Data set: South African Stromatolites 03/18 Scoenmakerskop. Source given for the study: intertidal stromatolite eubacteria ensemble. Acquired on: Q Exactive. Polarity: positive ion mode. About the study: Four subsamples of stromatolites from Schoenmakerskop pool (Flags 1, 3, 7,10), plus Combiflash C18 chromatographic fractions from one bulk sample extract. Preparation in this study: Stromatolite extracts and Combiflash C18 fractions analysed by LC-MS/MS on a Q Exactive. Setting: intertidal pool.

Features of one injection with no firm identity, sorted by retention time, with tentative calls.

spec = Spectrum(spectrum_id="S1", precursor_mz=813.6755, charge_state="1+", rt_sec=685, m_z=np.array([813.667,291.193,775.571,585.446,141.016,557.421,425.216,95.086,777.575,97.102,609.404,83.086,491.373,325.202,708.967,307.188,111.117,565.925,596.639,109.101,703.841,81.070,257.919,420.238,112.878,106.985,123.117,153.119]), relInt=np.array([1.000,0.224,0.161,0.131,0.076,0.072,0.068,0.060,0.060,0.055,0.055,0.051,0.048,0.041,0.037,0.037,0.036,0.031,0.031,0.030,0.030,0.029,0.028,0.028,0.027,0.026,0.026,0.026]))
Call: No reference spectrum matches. Formula: undetermined. Low-mass fragments fit 123.117 C9H15+, 111.117 C8H15+, 109.101 C8H13+, 97.102 C7H13+, 95.086 C7H11+, 83.086 C6H11+, 81.070 C6H9+.

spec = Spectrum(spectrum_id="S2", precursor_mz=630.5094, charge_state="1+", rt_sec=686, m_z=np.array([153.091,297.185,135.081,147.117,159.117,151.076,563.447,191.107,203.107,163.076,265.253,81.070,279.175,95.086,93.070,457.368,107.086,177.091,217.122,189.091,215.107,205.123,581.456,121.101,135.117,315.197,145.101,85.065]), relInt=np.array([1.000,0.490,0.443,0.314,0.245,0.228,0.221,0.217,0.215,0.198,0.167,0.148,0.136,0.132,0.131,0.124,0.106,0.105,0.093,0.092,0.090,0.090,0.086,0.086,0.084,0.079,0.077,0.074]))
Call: Ion formula probably C39H68NO5+.
Fragment ions: 81.070 = C6H9+; 85.065 = C5H9O+; 93.070 = C7H9+; 95.086 = C7H11+; 107.086 = C8H11+; 121.101 = C9H13+; 135.081 = C9H11O+; 135.117 = C10H15+; 145.101 = C11H13+; 147.117 = C11H15+; 151.076 = C9H11O2+; 153.091 = C9H13O2+; 159.117 = C12H15+; 163.076 = C10H11O2+; 177.091 = C11H13O2+; 189.091 = C12H13O2+; 191.107 = C12H15O2+; 203.107 = C13H15O2+; 205.123 = C13H17O2+; 215.107 = C14H15O2+; 217.122 = C14H17O2+; 265.253 = C18H33O+; 279.175 = C20H23O+; 297.185 = C20H25O2+; 457.368 = C30H49O3+; 563.447 = C38H59O3+ (loss of CH9NO2); 581.456 = C38H61O4+ (loss of CH7NO)

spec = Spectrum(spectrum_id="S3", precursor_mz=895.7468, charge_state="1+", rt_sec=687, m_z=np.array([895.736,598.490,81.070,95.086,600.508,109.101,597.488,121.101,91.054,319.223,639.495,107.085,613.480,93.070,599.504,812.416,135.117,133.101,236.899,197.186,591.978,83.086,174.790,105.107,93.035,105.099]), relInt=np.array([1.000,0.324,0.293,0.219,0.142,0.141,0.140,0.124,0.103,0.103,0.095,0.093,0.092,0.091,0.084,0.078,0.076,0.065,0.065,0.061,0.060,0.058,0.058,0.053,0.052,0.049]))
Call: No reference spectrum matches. Formula: undetermined. Low-mass fragments fit 135.117 C10H15+, 133.101 C10H13+, 121.101 C9H13+, 109.101 C8H13+, 107.085 C8H11+, 95.086 C7H11+, 93.070 C7H9+, 91.054 C7H7+, 83.086 C6H11+, 81.070 C6H9+.

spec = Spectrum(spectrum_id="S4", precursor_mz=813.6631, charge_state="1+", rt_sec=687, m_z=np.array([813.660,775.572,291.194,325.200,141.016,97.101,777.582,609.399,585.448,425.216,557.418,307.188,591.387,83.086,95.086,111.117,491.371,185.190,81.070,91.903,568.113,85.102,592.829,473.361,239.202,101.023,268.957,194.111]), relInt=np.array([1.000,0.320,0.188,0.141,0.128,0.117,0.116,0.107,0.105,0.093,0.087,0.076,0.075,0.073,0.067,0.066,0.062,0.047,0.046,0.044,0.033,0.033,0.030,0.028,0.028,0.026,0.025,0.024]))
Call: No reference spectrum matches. Formula: undetermined. Low-mass fragments fit 111.117 C8H15+, 101.023 C4H5O3+, 97.101 C7H13+, 95.086 C7H11+, 85.102 C6H13+, 83.086 C6H11+, 81.070 C6H9+.

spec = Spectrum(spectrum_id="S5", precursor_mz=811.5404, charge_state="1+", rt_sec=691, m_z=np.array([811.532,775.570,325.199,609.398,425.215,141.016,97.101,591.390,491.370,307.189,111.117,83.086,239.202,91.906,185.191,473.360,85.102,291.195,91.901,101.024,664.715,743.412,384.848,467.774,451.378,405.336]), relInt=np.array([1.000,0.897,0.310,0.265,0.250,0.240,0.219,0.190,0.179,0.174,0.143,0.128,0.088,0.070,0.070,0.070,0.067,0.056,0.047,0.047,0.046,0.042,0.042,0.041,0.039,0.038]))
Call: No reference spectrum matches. Formula: undetermined. Low-mass fragments fit 111.117 C8H15+, 101.024 C4H5O3+, 97.101 C7H13+, 85.102 C6H13+, 83.086 C6H11+.

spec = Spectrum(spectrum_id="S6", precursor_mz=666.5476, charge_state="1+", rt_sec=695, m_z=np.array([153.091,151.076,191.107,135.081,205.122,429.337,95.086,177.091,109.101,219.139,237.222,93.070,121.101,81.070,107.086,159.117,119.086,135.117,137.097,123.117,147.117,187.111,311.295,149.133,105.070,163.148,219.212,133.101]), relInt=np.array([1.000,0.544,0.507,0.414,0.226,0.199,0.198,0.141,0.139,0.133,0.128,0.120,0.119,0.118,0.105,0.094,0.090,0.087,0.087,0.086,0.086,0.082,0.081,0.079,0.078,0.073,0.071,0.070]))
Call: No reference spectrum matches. Tentative formulas, best first: C43H72NO4+, score 0.58. If right, neutral C43H68O4, [M+NH4]+. Assuming C43H72NO4+: peaks explained: 429.337 C28H45O3+, 311.295 C20H39O2+, 237.222 C16H29O+, 219.212 C16H27+, 219.139 C14H19O2+, 205.122 C13H17O2+, 191.107 C12H15O2+, 187.111 C13H15O+, 177.091 C11H13O2+, 163.148 C12H19+, 159.117 C12H15+, 153.091 C9H13O2+, 151.076 C9H11O2+, 149.133 C11H17+, 147.117 C11H15+, 137.097 C9H13O+, 135.117 C10H15+, 135.081 C9H11O+, 133.101 C10H13+, 123.117 C9H15+, 121.101 C9H13+, 119.086 C9H11+, 109.101 C8H13+, 107.086 C8H11+, 105.070 C8H9+, 95.086 C7H11+, 93.070 C7H9+, 81.070 C6H9+.

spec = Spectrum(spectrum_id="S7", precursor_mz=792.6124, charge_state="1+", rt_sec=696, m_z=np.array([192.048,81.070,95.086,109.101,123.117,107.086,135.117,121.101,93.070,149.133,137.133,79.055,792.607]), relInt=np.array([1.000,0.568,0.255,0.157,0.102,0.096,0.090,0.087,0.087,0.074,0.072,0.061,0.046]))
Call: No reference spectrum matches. Formula: undetermined. Low-mass fragments fit 149.133 C11H17+, 137.133 C10H17+, 135.117 C10H15+, 123.117 C9H15+, 121.101 C9H13+, 109.101 C8H13+, 107.086 C8H11+, 95.086 C7H11+, 93.070 C7H9+, 81.070 C6H9+, 79.055 C6H7+.

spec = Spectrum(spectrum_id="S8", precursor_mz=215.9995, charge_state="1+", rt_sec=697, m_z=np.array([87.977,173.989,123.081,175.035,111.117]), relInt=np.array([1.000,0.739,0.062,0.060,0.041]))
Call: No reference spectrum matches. Formula: undetermined. Losses from the precursor: C2H2O to 173.989.

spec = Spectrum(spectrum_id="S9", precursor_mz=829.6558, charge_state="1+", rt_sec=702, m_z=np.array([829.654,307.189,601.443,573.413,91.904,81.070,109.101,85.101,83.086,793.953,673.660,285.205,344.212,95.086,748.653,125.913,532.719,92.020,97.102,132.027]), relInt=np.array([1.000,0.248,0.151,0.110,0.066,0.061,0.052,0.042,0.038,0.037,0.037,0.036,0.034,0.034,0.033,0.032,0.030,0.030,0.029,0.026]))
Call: Ion formula probably C54H86NO5+. What was isolated is the M+1 isotope of that ion.

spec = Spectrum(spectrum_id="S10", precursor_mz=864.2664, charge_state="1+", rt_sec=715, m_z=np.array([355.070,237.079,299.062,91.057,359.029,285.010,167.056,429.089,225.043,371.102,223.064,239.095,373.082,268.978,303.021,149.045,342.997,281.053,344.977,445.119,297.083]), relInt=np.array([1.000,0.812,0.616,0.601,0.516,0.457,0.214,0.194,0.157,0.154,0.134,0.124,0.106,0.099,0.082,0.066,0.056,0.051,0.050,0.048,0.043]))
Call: Likely siloxane background ion. Confidence 0.95.

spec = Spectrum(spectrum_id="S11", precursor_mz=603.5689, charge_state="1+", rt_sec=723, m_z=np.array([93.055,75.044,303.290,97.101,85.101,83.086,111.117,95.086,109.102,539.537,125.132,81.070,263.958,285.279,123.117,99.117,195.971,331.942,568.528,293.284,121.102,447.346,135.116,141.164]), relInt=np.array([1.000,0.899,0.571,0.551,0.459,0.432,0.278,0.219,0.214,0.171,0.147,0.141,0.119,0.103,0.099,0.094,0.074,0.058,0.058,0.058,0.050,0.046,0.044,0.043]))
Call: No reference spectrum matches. Tentative formulas, best first: C35H75N2O5+, score 0.22. Low-mass fragments fit 125.132 C9H17+, 123.117 C9H15+, 111.117 C8H15+, 109.102 C8H13+, 99.117 C7H15+, 97.101 C7H13+, 95.086 C7H11+, 93.055 C3H9O3+, 85.101 C6H13+, 83.086 C6H11+, 81.070 C6H9+, 75.044 C3H7O2+.

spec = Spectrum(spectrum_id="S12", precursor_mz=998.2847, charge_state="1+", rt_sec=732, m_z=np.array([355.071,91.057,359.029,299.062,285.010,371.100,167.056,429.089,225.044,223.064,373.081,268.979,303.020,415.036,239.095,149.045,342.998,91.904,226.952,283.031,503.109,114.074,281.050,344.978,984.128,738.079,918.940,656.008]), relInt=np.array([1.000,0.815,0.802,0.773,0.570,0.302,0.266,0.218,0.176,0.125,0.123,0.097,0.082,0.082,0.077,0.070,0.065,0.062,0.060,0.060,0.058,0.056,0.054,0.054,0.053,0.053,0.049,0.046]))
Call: Likely siloxane background ion. Confidence 0.95.

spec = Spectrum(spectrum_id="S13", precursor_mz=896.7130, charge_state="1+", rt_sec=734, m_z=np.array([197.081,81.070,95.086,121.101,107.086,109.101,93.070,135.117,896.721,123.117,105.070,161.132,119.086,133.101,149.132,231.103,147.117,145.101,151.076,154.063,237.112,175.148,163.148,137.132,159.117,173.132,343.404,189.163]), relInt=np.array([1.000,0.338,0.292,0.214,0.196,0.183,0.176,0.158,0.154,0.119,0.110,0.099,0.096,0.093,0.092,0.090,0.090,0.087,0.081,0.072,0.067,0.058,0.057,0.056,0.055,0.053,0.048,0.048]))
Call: Ion formula probably C59H94NO5+. Confidence 0.50.
Fragment ions: 81.070 = C6H9+; 93.070 = C7H9+; 95.086 = C7H11+; 105.070 = C8H9+; 107.086 = C8H11+; 109.101 = C8H13+; 119.086 = C9H11+; 121.101 = C9H13+; 123.117 = C9H15+; 133.101 = C10H13+; 135.117 = C10H15+; 137.132 = C10H17+; 145.101 = C11H13+; 147.117 = C11H15+; 149.132 = C11H17+; 151.076 = C9H11O2+; 159.117 = C12H15+; 161.132 = C12H17+; 163.148 = C12H19+; 173.132 = C13H17+; 175.148 = C13H19+; 189.163 = C14H21+; 197.081 = C10H13O4+; 237.112 = C13H17O4+; 896.721 = C59H94NO5+ precursor

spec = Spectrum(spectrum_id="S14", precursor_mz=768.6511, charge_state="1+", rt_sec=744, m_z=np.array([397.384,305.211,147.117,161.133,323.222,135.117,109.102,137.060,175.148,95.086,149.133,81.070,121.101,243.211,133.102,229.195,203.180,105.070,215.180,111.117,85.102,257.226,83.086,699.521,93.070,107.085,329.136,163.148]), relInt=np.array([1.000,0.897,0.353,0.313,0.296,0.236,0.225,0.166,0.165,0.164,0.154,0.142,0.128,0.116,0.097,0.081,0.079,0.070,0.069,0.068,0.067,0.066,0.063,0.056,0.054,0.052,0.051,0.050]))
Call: Ion C49H86NO5+, likely [M+NH4]+ of C49H82O5; structure open. Confidence 0.76.
Fragment ions: 81.070 = C6H9+; 83.086 = C6H11+; 85.102 = C6H13+; 93.070 = C7H9+; 95.086 = C7H11+; 105.070 = C8H9+; 107.085 = C8H11+; 109.102 = C8H13+; 111.117 = C8H15+; 121.101 = C9H13+; 133.102 = C10H13+; 135.117 = C10H15+; 137.060 = C8H9O2+; 147.117 = C11H15+; 149.133 = C11H17+; 161.133 = C12H17+; 163.148 = C12H19+; 175.148 = C13H19+; 203.180 = C15H23+; 215.180 = C16H23+; 229.195 = C17H25+; 243.211 = C18H27+; 257.226 = C19H29+; 305.211 = C19H29O3+; 323.222 = C19H31O4+; 397.384 = C29H49+

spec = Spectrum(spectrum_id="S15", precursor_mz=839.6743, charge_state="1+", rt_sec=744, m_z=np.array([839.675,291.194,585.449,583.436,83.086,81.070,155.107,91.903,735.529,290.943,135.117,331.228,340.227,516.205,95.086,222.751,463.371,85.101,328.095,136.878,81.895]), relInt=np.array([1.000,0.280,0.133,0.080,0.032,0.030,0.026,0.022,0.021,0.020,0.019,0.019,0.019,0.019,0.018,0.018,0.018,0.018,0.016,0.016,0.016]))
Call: Ion formula probably C51H92NaO7+.
Fragment ions: 81.070 = C6H9+; 83.086 = C6H11+; 85.101 = C6H13+; 95.086 = C7H11+; 135.117 = C10H15+; 155.107 = C9H15O2+; 291.194 = C16H28NaO3+; 585.449 = C35H62NaO5+; 839.675 = C51H92NaO7+ precursor

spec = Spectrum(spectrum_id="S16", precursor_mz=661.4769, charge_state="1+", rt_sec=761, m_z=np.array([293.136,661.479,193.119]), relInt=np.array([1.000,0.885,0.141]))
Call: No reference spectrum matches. Tentative formulas, best first: C36H66N2NaO7+, score 0.19.

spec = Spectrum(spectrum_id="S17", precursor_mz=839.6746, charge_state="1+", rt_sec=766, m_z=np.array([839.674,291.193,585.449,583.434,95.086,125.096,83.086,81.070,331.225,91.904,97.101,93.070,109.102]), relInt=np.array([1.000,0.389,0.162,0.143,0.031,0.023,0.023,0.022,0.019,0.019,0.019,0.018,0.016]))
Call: Ion formula probably C51H92NaO7+.
Fragment ions: 81.070 = C6H9+; 83.086 = C6H11+; 93.070 = C7H9+; 95.086 = C7H11+; 97.101 = C7H13+; 109.102 = C8H13+; 125.096 = C8H13O+; 291.193 = C16H28NaO3+; 331.225 = C19H32NaO3+; 583.434 = C35H60NaO5+; 585.449 = C35H62NaO5+; 839.674 = C51H92NaO7+ precursor

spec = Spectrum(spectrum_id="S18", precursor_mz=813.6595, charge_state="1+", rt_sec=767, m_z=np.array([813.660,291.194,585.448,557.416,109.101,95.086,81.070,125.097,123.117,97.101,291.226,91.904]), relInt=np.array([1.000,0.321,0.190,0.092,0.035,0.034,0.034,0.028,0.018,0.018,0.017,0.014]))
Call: Ion formula probably C49H90NaO7+.
Fragment ions: 81.070 = C6H9+; 95.086 = C7H11+; 97.101 = C7H13+; 109.101 = C8H13+; 123.117 = C9H15+; 125.097 = C8H13O+; 291.194 = C16H28NaO3+; 585.448 = C35H62NaO5+; 813.660 = C49H90NaO7+ precursor

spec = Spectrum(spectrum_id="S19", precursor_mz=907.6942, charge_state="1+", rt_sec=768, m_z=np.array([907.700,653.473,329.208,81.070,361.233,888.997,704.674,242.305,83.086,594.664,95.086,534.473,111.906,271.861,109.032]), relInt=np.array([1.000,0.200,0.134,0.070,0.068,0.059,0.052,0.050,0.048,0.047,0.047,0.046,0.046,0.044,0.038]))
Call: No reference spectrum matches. Formula: undetermined. Low-mass fragments fit 95.086 C7H11+, 83.086 C6H11+, 81.070 C6H9+.
